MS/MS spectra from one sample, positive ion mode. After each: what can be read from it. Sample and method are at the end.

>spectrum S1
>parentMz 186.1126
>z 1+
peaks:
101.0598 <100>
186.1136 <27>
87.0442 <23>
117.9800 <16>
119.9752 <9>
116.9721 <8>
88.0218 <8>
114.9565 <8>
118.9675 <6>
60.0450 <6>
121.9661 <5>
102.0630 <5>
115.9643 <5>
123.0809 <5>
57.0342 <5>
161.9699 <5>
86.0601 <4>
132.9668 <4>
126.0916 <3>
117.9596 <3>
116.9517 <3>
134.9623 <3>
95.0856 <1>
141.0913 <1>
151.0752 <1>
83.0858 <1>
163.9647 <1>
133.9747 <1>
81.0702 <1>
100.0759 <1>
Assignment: Best ion formula, uncertain: C9H16NO3+. (p = 0.63). Observed at 5.4 min.

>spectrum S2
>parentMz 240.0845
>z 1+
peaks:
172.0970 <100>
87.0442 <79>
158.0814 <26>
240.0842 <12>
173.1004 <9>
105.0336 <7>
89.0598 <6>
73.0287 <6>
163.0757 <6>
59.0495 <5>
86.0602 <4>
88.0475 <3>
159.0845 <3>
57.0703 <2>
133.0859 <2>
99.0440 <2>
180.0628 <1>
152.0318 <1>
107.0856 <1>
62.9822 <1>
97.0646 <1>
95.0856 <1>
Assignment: Ion C9H15NNaO5+, likely [M+Na]+ of C9H15NO5; structure open. Another ion of the same compound would help confirm this. (p = 0.73). Observed at 5.4 min.

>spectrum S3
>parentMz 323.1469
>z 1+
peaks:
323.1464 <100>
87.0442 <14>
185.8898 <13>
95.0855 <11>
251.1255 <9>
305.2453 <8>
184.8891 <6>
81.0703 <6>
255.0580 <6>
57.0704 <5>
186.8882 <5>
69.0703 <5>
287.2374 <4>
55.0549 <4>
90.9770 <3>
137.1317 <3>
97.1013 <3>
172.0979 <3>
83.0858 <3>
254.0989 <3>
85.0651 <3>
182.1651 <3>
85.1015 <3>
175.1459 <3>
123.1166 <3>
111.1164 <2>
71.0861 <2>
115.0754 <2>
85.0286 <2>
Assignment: Best ion formula, uncertain: C15H24NaO6+. A better scan would help confirm this. (p = 0.73). Observed at 5.4 min.

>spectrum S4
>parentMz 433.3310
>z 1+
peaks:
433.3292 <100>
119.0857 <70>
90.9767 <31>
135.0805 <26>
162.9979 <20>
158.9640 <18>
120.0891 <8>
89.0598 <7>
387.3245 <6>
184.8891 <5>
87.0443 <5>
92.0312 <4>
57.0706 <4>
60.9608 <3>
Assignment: Best ion formula, uncertain: C27H45O4+. A better scan would help confirm this. (p = 0.84). Observed at 5.4 min.

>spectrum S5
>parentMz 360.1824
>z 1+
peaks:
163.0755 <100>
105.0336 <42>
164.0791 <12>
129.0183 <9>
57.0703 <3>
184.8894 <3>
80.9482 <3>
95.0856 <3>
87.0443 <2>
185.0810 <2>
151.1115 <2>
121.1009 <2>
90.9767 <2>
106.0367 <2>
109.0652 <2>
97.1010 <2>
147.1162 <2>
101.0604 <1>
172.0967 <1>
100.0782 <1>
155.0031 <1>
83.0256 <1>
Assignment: [M+NH4]+ of C20H22O5; best candidate, uncertain: Di(propylene glycol) dibenzoate, CC(COCC(C)OC(=O)c1ccccc1)OC(=O)c1ccccc1. (p = 0.62). Observed at 5.4 min.
Candidates for C20H22O5 [M+NH4]+, with the chance of each: Di(propylene glycol) dibenzoate, CC(COCC(C)OC(=O)c1ccccc1)OC(=O)c1ccccc1: 0.62 | 2-(2-benzoyloxypropoxy)propyl benzoate, CC(COC(=O)c1ccccc1)OCC(C)OC(=O)c1ccccc1: 0.14 | 2-(1-benzoyloxypropan-2-yloxy)propyl benzoate, CC(COC(=O)c1ccccc1)OC(C)COC(=O)c1ccccc1: 0.06 | 3-(3-benzoyloxypropoxy)propyl benzoate, O=C(OCCCOCCCOC(=O)c1ccccc1)c1ccccc1: 0.04 | something else: 0.14

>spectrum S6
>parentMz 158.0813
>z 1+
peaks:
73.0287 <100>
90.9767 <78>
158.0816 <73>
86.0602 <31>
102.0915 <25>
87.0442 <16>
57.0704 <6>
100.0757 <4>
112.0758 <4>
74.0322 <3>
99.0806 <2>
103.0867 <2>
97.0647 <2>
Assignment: Main product ions: 86.0602 C4H8NO+, 73.0287 C3H5O2+. Best ion formula, uncertain: C7H12NO3+. (p = 0.81). Observed at 5.4 min.

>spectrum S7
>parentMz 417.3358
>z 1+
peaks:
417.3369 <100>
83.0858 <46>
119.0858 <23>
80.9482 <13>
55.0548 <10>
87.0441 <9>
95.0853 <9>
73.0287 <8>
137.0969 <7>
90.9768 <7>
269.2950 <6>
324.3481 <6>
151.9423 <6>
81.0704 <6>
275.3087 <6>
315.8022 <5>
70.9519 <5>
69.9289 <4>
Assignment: Best ion formula, uncertain: C27H45O3+. Another ion of the same compound would help confirm this. (p = 0.50). Observed at 5.4 min.

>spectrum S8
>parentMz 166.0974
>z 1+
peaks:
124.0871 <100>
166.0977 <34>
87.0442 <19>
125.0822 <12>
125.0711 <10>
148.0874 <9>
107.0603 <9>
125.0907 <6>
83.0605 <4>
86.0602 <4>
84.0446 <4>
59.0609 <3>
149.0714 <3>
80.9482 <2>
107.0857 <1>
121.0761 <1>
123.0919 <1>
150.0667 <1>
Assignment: Mass differences fit C2H2O to 124.0871. Ion C8H12N3O+, likely [M+H]+ of C8H11N3O; structure open. (p = 0.87). Observed at 5.4 min.
Candidates for C8H11N3O [M+H]+, with the chance of each: N-(2,5-dimethylpyrimidin-4-yl)acetamide, CC(=O)Nc1nc(C)ncc1C (in silico): 0.09 | CC(=O)Nc1cnc(C)nc1C (in silico): 0.04 | CC(=O)Nc1nc(C)cnc1C (in silico): 0.04 | something else: 0.83

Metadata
Organism: Homo sapiens
Mass spectrometer: Q Exactive
Method: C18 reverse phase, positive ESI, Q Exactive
Material: oral cavity swab
Time: day 1
Extract: ethanol-water (9:1)
Repository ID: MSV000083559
